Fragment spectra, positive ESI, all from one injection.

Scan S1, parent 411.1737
151.0386:25[C8H7O3+] 179.0337:70[C9H7O4+] 194.0444:18[C9H8NO4+] 196.0595:45[C9H10NO4+] 208.0600:37[C10H10NO4+] 222.0752:23[C11H12NO4+] 252.0859:24[C12H14NO5+] 262.1078:26 264.1228:100[C14H18NO4+] 265.1254:19 274.1792:21[C17H24NO2+] 280.0822:25 292.1172:27[C15H18NO5+] 301.1404:24
Call: Ion formula probably C19H27N2O8+. This scan alone may not settle the call. Eluted at 2.7 min.

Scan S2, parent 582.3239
112.0390:1 208.0600:2[C10H10NO4+] 236.0918:1[C12H14NO4+] 380.2773:1[C22H38NO4+] 381.2819:3 382.2835:1 402.2609:4[C22H37NNaO4+] 560.4022:1 564.3132:24[C28H47NNaO9+ (loss of H2O)] 565.3144:8 566.3019:1 566.3214:1 580.3443:1 582.3239:100[precursor]
Call: Ion formula probably C28H49NNaO10+. This ion alone may not settle the call. Eluted at 5.8 min.

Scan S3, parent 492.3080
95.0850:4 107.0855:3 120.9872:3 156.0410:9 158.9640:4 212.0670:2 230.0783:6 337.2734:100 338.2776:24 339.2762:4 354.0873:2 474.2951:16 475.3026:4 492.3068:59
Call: Formula candidates: C24H47NO7P+, score 0.54. If right, neutral C24H46NO7P, [M+H]+. Assuming C24H47NO7P+: fragments: 474.2951 C24H45NO6P+, 337.2734 C21H37O3+, 230.0783 C6H17NO6P+, 156.0410 C3H11NO4P+. Eluted at 6.4 min.

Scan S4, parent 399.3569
95.0858:3 128.0708:4 239.1486:3 296.2943:100[C19H38NO+] 297.2978:19 298.3008:3 310.3095:4 340.3561:2 378.2990:4 396.3088:3 397.3208:3 397.3769:3
Call: [M+H]+ of C23H46N2O3; probably pendecamaine, CCCCCCCCCCCCCCCC(=O)NCCC[N+](C)(C)CC(=O)[O-] or a near isomer. Likely class: Carboxylic acids and derivatives. Eluted at 6.6 min.
Possible structures for C23H46N2O3 [M+H]+ (probability): pendecamaine, CCCCCCCCCCCCCCCC(=O)NCCC[N+](C)(C)CC(=O)[O-], p=0.79; none of these, p=0.21

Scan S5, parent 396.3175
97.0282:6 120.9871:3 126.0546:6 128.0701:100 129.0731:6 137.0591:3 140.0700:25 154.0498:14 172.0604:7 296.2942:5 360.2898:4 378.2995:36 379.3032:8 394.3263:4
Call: By mass alone: 154.0498 C7H8NO3+, 140.0700 C7H10NO2+, 128.0701 C6H10NO2+, 126.0546 C6H8NO2+, 97.0282 C5H5O2+. Eluted at 6.8 min.

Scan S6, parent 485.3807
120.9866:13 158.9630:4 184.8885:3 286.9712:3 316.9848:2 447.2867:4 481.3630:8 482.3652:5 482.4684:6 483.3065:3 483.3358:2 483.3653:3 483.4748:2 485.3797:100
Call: No annotation. Eluted at 9.6 min.

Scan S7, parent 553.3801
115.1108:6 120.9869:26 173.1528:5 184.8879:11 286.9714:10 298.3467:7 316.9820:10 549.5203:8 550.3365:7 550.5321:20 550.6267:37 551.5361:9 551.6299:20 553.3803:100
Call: By mass alone: 173.1528 C10H21O2+, 115.1108 C7H15O+. Eluted at 10.1 min.

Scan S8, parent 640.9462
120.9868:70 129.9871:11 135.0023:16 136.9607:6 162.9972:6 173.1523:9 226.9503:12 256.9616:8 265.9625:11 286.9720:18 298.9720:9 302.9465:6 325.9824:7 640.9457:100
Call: Likely inorganic or metal-containing ion. Eluted at 10.9 min.

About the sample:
Source given for the study: culture-fungus
Acquired on: maXis
Study design: A deep-sea marine fungus from Antarctic trench sediment was grown on rice medium and extracted with methanol. The extract was separated by vacuum liquid chromatography into fractions, which were analysed by LC-MS.
Method: maXis QTOF LC-MS
Medium: rice
Material: fungal culture extract on rice medium
Project: Deep Sea Marine Fungus VLC Fractions
Tags: Fungus, Marine, Solid media, Extracts
MassIVE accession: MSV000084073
